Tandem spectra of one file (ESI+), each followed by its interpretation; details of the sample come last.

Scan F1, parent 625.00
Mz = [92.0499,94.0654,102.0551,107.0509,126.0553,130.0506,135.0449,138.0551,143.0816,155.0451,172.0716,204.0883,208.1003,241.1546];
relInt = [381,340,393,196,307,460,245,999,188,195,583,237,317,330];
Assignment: Reads as inorganic or metal-containing ion. A better scan would help confirm this. (p = 0.78). Retention time: 0.5 min.

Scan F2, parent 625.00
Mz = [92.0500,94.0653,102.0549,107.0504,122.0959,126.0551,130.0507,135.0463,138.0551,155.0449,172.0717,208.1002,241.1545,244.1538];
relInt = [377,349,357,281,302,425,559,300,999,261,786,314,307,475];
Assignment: Reads as inorganic or metal-containing ion. A better scan would help confirm this. (p = 0.78). Retention time: 0.5 min.

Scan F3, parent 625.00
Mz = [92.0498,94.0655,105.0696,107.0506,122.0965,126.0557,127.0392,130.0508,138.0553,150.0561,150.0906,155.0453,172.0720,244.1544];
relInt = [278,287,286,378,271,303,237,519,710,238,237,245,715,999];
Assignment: Reads as inorganic or metal-containing ion. A better scan would help confirm this. (p = 0.78). Retention time: 0.5 min.

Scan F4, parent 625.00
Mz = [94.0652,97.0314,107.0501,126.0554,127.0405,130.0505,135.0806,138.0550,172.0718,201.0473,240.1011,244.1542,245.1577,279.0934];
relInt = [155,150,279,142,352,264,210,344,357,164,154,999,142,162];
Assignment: Reads as inorganic or metal-containing ion. A better scan would help confirm this. (p = 0.78). Retention time: 0.5 min.

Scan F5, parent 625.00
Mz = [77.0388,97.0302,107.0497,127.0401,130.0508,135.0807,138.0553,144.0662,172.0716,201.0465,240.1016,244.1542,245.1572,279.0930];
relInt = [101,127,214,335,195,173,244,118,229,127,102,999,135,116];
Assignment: Reads as inorganic or metal-containing ion. A better scan would help confirm this. (p = 0.78). Retention time: 0.5 min.

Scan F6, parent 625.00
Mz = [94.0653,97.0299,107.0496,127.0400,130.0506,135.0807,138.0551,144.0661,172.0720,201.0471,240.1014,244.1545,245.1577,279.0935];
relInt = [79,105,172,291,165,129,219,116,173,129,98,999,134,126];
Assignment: Reads as inorganic or metal-containing ion. A better scan would help confirm this. (p = 0.78). Retention time: 0.5 min.

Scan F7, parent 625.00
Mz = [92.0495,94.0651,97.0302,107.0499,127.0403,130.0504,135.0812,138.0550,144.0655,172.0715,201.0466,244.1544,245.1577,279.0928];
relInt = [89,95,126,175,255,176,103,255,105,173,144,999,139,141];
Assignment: Reads as inorganic or metal-containing ion. A better scan would help confirm this. (p = 0.78). Retention time: 0.5 min.

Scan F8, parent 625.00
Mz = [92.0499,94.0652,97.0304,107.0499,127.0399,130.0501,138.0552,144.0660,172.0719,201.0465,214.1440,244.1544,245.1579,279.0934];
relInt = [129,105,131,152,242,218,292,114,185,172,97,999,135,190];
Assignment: Reads as inorganic or metal-containing ion. A better scan would help confirm this. (p = 0.78). Retention time: 0.5 min.

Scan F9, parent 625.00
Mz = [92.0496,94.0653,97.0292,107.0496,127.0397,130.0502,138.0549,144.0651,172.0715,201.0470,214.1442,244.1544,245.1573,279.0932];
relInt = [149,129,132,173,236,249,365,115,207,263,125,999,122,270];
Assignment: Reads as inorganic or metal-containing ion. A better scan would help confirm this. (p = 0.78). Retention time: 0.5 min.

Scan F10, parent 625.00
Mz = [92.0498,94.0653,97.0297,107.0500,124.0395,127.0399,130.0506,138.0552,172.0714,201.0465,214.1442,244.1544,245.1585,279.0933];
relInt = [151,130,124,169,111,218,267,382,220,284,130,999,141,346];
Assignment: Reads as inorganic or metal-containing ion. A better scan would help confirm this. (p = 0.78). Retention time: 0.5 min.

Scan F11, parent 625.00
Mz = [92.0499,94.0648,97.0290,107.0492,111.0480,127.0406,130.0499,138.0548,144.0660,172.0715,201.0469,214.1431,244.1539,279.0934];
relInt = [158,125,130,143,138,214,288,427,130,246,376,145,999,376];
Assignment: Reads as inorganic or metal-containing ion. A better scan would help confirm this. (p = 0.78). Retention time: 0.5 min.

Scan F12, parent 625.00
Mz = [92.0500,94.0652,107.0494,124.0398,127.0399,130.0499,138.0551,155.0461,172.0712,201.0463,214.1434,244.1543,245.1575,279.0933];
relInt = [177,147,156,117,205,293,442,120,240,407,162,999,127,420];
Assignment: Reads as inorganic or metal-containing ion. A better scan would help confirm this. (p = 0.78). Retention time: 0.5 min.

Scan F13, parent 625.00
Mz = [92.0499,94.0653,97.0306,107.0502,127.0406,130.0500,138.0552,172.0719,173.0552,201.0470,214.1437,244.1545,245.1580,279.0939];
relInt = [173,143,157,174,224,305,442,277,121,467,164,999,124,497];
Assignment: Reads as inorganic or metal-containing ion. A better scan would help confirm this. (p = 0.78). Retention time: 0.5 min.

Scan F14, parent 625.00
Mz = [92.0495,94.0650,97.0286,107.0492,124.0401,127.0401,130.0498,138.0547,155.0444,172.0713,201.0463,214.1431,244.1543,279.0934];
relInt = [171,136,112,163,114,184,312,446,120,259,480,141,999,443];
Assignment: Reads as inorganic or metal-containing ion. A better scan would help confirm this. (p = 0.78). Retention time: 0.5 min.

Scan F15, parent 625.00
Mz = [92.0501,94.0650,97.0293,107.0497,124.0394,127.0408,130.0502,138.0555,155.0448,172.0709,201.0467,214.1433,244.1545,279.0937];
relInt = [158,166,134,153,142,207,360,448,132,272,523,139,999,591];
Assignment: Reads as inorganic or metal-containing ion. A better scan would help confirm this. (p = 0.78). Retention time: 0.5 min.

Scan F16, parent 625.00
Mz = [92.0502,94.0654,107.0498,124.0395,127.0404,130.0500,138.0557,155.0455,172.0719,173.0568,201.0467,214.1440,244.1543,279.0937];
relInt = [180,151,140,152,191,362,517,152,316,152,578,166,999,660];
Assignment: Reads as inorganic or metal-containing ion. A better scan would help confirm this. (p = 0.78). Retention time: 0.6 min.

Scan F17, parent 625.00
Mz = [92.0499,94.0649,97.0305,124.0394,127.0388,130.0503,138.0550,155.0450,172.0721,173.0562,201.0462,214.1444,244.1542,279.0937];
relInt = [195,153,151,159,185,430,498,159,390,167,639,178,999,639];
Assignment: Reads as inorganic or metal-containing ion. A better scan would help confirm this. (p = 0.78). Retention time: 0.6 min.

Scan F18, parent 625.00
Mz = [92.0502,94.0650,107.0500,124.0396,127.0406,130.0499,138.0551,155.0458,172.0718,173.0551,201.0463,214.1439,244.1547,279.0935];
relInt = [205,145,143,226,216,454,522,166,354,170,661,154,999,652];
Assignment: Reads as inorganic or metal-containing ion. A better scan would help confirm this. (p = 0.78). Retention time: 0.6 min.

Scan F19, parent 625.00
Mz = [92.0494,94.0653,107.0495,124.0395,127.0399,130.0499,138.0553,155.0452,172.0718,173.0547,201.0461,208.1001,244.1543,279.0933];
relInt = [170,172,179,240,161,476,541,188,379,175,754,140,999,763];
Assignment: Reads as inorganic or metal-containing ion. A better scan would help confirm this. (p = 0.78). Retention time: 0.6 min.

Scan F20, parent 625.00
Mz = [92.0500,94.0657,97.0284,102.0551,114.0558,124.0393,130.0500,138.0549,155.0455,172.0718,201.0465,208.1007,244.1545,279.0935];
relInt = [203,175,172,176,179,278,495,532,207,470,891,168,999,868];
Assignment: Reads as inorganic or metal-containing ion. A better scan would help confirm this. (p = 0.78). Retention time: 0.6 min.

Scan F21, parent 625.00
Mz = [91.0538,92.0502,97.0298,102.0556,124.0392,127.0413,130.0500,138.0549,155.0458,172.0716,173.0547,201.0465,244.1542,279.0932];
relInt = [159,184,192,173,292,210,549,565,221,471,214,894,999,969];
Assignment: Reads as inorganic or metal-containing ion. A better scan would help confirm this. (p = 0.78). Retention time: 0.6 min.

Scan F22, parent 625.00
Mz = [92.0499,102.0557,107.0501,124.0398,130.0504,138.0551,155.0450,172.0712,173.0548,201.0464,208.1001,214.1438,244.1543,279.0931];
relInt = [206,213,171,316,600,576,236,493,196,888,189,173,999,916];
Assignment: Reads as inorganic or metal-containing ion. A better scan would help confirm this. (p = 0.78). Retention time: 0.6 min.

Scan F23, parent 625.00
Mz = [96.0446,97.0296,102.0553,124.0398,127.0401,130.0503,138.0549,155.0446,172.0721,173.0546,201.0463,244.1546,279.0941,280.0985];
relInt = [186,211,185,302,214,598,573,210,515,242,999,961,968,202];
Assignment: Reads as inorganic or metal-containing ion. A better scan would help confirm this. (p = 0.78). Retention time: 0.6 min.

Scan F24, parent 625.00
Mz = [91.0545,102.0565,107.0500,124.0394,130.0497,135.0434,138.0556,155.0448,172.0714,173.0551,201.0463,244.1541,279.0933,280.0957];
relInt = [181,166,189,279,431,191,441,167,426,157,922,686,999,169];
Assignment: Reads as inorganic or metal-containing ion. A better scan would help confirm this. (p = 0.78). Retention time: 0.6 min.

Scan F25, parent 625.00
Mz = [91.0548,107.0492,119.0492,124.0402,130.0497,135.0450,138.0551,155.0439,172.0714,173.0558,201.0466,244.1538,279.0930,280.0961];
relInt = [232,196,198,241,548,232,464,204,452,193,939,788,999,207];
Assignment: Reads as inorganic or metal-containing ion. A better scan would help confirm this. (p = 0.78). Retention time: 0.6 min.

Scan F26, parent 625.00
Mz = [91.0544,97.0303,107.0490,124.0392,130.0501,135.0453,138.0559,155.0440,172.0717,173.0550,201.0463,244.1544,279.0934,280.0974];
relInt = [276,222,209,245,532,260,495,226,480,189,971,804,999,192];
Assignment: Reads as inorganic or metal-containing ion. A better scan would help confirm this. (p = 0.78). Retention time: 0.6 min.

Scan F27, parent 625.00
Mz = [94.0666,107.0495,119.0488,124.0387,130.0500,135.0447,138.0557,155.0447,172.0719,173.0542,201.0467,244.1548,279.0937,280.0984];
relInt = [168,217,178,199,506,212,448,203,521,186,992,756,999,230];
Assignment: Reads as inorganic or metal-containing ion. A better scan would help confirm this. (p = 0.78). Retention time: 0.6 min.

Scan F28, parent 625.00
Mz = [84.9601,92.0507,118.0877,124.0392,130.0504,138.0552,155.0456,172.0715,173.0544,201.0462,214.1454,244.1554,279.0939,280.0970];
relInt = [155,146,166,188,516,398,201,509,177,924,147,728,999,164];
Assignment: Reads as inorganic or metal-containing ion. A better scan would help confirm this. (p = 0.78). Retention time: 0.6 min.

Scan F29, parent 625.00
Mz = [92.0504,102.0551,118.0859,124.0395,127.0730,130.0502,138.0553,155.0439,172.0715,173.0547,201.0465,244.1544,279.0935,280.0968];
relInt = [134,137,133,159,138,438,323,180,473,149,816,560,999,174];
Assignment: Reads as inorganic or metal-containing ion. A better scan would help confirm this. (p = 0.78). Retention time: 0.6 min.

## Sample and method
Source given for the study: cover crops
Setting: hydroponic
Material: root exudate
Method: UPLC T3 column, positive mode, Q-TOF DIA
Study: CoverCrop RootExudates LCMS/MS DIA
